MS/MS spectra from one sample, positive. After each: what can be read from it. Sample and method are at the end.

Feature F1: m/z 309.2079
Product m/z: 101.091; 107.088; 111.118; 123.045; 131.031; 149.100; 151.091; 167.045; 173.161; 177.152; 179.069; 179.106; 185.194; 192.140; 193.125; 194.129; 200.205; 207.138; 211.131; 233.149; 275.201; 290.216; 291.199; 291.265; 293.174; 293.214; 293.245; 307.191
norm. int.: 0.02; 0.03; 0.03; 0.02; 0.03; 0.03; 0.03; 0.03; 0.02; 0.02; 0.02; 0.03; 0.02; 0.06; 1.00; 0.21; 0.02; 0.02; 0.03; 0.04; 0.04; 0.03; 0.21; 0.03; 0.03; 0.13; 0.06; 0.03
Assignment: Tentatively the lipid FA 18:4;O2 (C18H28O4, [M+H]+). (p = 0.54). tR 5.8 min.
Peak formulas, by exact mass: 193.125 C12H17O2+; 291.199 C18H27O3+

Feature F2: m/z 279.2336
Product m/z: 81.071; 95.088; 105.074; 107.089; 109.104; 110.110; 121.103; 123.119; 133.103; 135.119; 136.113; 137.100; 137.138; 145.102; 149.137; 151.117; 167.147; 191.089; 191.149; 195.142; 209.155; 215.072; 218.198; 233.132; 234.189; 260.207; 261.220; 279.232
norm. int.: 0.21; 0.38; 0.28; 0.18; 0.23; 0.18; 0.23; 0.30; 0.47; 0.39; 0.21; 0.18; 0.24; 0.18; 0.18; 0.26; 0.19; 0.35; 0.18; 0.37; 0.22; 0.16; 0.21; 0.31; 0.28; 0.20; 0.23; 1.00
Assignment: The ion is C18H31O2+. Much of the strong signal is not assigned to this ion. tR 5.8 min.

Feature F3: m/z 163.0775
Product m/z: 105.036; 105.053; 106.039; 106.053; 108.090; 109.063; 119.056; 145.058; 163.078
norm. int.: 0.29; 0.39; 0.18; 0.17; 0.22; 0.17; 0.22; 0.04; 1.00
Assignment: Ion formula probably C10H11O2+. A better scan would help confirm this. tR 5.8 min.

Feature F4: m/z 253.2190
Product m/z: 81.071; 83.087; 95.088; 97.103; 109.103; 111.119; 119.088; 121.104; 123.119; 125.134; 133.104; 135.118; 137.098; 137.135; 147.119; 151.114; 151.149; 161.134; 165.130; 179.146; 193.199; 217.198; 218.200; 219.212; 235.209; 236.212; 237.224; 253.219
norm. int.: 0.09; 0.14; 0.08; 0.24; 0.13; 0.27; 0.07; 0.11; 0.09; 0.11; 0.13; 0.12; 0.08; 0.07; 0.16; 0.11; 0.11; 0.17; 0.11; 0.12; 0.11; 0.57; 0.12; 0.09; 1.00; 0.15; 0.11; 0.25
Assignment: The ion is C16H29O2+. (p = 1.00). tR 5.8 min.
Peak formulas, by exact mass: 81.071 C6H9+; 83.087 C6H11+; 95.088 C7H11+; 97.103 C7H13+; 109.103 C8H13+; 111.119 C8H15+; 119.088 C9H11+; 123.119 C9H15+; 125.134 C9H17+; 133.104 C10H13+; 135.118 C10H15+; 137.098 C9H13O+; 137.135 C10H17+; 151.114 C10H15O+; 151.149 C11H19+; 165.130 C11H17O+; 179.146 C12H19O+; 217.198 C16H25+; 235.209 C16H27O+; 253.219 C16H29O2+ precursor

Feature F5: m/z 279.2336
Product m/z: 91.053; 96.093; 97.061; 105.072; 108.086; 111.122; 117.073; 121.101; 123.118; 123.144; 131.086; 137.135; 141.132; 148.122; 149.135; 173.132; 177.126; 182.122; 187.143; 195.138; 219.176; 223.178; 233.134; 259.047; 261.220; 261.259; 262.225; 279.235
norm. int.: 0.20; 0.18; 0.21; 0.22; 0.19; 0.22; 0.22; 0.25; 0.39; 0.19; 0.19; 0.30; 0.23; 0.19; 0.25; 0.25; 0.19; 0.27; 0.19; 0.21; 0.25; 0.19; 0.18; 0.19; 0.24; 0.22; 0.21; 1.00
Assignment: Ion formula probably C18H31O2+. tR 5.8 min.

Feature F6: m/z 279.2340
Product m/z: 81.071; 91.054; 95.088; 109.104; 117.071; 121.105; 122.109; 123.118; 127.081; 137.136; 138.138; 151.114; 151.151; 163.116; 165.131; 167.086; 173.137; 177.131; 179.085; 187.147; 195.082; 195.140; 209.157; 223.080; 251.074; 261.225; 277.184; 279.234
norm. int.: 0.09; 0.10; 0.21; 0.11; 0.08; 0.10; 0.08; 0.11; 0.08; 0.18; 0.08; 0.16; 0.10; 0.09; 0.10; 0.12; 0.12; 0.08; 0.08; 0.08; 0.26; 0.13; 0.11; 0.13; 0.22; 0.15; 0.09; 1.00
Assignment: Ion formula probably C18H31O2+. tR 5.8 min.

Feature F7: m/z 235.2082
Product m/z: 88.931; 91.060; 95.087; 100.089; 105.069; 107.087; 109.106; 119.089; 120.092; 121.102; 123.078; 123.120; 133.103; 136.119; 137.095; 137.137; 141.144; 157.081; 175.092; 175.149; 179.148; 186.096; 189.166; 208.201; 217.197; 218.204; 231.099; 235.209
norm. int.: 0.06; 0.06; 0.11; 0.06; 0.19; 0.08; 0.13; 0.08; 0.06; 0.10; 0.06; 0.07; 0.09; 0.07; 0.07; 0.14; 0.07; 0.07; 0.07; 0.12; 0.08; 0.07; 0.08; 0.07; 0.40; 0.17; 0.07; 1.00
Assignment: Ion formula probably C16H27O+. tR 5.8 min.

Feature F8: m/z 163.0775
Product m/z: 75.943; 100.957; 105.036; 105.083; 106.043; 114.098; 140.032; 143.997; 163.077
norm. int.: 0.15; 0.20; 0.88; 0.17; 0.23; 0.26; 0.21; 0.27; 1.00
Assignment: Ion formula probably C10H11O2+. tR 5.9 min.

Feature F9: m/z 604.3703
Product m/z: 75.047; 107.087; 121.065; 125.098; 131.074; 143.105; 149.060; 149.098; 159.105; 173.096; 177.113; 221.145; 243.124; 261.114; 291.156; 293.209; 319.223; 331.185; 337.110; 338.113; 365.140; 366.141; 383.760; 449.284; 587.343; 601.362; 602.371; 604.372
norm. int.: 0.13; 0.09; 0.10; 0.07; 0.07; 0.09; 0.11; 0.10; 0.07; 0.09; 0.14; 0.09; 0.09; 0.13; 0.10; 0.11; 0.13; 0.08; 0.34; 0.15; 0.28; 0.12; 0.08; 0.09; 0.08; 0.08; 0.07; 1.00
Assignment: Precursor loses NH3 to 587.343. Low-mass fragments fit 107.087 C8H11+. tR 5.9 min.

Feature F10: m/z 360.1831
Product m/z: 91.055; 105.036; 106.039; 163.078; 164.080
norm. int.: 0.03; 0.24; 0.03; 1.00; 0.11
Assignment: Likely Di(propylene glycol) dibenzoate, CC(COCC(C)OC(=O)c1ccccc1)OC(=O)c1ccccc1 or a close isomer (C20H22O5, [M+NH4]+). Likely class: Benzene and substituted derivatives. (p = 0.80). tR 6.0 min.
Peak formulas, by exact mass: 105.036 C7H5O+; 163.078 C10H11O2+
Candidates for C20H22O5 [M+NH4]+, with the chance of each: 30% Di(propylene glycol) dibenzoate, CC(COCC(C)OC(=O)c1ccccc1)OC(=O)c1ccccc1; 14% 2-(2-benzoyloxypropoxy)propyl benzoate, CC(COC(=O)c1ccccc1)OCC(C)OC(=O)c1ccccc1; 6% 2-(1-benzoyloxypropan-2-yloxy)propyl benzoate, CC(COC(=O)c1ccccc1)OC(C)COC(=O)c1ccccc1; 4% 3-(3-benzoyloxypropoxy)propyl benzoate, O=C(OCCCOCCCOC(=O)c1ccccc1)c1ccccc1; 46% other

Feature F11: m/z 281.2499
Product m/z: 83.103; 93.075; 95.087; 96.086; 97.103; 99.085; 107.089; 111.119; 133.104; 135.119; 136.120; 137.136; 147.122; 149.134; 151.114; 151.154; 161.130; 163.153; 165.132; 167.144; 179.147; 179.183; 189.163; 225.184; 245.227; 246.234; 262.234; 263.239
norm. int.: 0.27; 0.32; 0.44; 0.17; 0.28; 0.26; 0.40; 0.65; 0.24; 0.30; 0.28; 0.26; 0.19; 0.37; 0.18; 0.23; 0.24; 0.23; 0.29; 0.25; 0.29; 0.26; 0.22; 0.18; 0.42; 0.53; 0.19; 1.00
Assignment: The ion is C18H33O2+. tR 6.1 min.

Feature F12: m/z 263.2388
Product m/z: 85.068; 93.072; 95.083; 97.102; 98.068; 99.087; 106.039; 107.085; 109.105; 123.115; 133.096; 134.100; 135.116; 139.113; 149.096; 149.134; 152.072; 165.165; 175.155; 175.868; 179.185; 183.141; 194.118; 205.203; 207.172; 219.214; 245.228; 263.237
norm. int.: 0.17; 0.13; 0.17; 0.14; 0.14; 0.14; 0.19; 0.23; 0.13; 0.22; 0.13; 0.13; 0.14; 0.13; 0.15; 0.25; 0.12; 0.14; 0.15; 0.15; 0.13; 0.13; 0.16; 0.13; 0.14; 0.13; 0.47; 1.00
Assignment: The ion is C18H31O+. tR 6.2 min.

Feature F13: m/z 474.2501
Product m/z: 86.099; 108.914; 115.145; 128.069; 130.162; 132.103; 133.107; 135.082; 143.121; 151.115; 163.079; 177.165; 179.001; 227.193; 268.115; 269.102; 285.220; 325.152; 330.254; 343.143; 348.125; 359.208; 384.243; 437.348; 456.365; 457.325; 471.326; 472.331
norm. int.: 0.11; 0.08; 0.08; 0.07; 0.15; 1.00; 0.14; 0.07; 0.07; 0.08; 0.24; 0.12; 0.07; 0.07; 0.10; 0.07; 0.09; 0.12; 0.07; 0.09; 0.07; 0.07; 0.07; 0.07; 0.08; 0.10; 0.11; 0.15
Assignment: Low-mass fragments fit 130.162 C8H20N+, 86.099 C5H12N+. tR 6.2 min.

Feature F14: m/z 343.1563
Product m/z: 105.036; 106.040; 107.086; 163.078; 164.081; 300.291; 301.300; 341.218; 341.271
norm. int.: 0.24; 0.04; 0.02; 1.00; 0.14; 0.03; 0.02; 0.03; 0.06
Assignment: Tentatively Di(propylene glycol) dibenzoate, CC(COCC(C)OC(=O)c1ccccc1)OC(=O)c1ccccc1 or a related isomer (C20H22O5, [M+H]+). A better scan would help confirm this. (p = 0.68). tR 6.5 min.
Peak formulas, by exact mass: 105.036 C7H5O+; 163.078 C10H11O2+
Candidates for C20H22O5 [M+H]+, with the chance of each: 44% Di(propylene glycol) dibenzoate, CC(COCC(C)OC(=O)c1ccccc1)OC(=O)c1ccccc1; 6% 3-(3-benzoyloxypropoxy)propyl benzoate, O=C(OCCCOCCCOC(=O)c1ccccc1)c1ccccc1; 6% 2-(2-benzoyloxypropoxy)propyl benzoate, CC(COC(=O)c1ccccc1)OCC(C)OC(=O)c1ccccc1; 44% other

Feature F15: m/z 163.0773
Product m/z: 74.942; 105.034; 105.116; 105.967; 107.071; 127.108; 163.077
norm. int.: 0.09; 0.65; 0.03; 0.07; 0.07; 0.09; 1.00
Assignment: Ion formula probably C10H11O2+. May be an in-source fragment. (p = 0.66). tR 6.5 min.
Peak formulas, by exact mass: 105.034 C7H5O+; 163.077 C10H11O2+ precursor

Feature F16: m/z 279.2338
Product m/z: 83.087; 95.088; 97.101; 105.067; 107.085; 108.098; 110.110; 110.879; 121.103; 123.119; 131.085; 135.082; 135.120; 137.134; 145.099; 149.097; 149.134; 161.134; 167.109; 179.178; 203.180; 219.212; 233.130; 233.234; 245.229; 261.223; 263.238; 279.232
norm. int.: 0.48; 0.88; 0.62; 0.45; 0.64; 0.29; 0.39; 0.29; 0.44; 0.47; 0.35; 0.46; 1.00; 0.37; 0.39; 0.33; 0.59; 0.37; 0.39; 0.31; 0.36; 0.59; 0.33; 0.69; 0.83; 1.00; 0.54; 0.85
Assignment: The ion is C18H31O2+. (p = 0.99). tR 6.5 min.
Peak formulas, by exact mass: 83.087 C6H11+; 97.101 C7H13+; 107.085 C8H11+; 121.103 C9H13+; 123.119 C9H15+; 131.085 C10H11+; 135.082 C9H11O+; 137.134 C10H17+; 149.097 C10H13O+; 149.134 C11H17+; 161.134 C12H17+; 167.109 C10H15O2+; 203.180 C15H23+; 219.212 C16H27+; 261.223 C18H29O+; 279.232 C18H31O2+ precursor

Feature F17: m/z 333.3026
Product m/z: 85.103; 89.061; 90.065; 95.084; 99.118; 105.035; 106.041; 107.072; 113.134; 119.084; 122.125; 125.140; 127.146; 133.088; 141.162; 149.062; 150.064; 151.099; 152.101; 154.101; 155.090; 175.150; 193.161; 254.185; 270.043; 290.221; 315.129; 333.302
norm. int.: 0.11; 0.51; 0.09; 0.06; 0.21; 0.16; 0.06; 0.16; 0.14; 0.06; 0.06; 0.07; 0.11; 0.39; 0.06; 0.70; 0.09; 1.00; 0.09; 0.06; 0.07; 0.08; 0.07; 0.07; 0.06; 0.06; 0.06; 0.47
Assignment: Tentatively 2-[2-(2-tridecoxyethoxy)ethoxy]ethanol, CCCCCCCCCCCCCOCCOCCOCCO or a related isomer (C19H40O4, [M+H]+). Likely class: Organooxygen compounds. (p = 0.51). tR 6.8 min.
Peak formulas, by exact mass: 85.103 C6H13+; 99.118 C7H15+; 107.072 C4H11O3+; 113.134 C8H17+; 151.099 C6H15O4+; 175.150 C13H19+; 333.302 C19H41O4+ precursor
Candidates for C19H40O4 [M+H]+, with the chance of each: 41% 2-[2-(2-tridecoxyethoxy)ethoxy]ethanol, CCCCCCCCCCCCCOCCOCCOCCO; 59% other

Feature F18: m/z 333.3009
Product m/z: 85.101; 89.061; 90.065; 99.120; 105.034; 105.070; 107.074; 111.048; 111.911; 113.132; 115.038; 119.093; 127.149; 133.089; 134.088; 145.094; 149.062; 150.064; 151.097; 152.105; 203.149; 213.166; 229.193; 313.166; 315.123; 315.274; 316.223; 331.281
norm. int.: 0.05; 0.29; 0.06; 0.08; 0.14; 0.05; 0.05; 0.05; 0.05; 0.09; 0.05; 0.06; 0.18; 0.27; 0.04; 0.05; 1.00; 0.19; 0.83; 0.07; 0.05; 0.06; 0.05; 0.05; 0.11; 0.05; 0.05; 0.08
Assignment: Ion C19H41O4+, likely [M+H]+ of C19H40O4; structure open. Much of the strong signal is not assigned to this ion. tR 6.9 min.

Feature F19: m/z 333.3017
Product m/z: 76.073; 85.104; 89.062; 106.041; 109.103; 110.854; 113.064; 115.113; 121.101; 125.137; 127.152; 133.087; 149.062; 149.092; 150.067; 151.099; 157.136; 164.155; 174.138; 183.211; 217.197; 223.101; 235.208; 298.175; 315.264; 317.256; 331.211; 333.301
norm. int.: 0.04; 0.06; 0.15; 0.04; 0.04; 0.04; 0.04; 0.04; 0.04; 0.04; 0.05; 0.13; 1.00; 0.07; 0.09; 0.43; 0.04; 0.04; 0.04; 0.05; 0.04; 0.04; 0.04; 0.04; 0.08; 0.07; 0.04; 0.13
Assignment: The ion is C19H41O4+. A better scan would help confirm this. Much of the strong signal is not assigned to this ion. tR 7.0 min.

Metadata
Organism: Homo sapiens
MS platform: maXis
Preparation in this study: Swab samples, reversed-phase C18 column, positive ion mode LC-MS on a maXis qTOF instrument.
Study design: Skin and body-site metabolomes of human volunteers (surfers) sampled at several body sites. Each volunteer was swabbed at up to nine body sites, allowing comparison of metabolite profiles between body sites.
Material: swab, ear
Method: C18 column, positive mode, maXis
Title: Surferbiome Morocco
Accession: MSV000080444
